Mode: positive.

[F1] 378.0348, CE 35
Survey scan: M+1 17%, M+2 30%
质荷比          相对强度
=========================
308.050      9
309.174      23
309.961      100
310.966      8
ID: Likely inorganic or metal-containing ion. This scan alone may not settle the call. Retention time: 2.9 min.

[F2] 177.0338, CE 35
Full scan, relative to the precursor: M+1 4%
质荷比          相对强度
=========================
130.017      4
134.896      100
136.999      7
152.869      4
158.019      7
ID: Likely inorganic or metal-containing ion. This scan alone may not settle the call. Retention time: 3.0 min.

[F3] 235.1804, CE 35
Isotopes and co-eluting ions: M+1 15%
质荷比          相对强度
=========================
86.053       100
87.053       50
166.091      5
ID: Ion formula probably C14H23N2O+. This scan alone may not settle the call. Some main peaks are unassigned, so the spectrum may be mixed. Retention time: 3.0 min.

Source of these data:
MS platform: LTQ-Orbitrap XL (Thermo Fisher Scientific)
Sample metadata: blank injection
Dataset: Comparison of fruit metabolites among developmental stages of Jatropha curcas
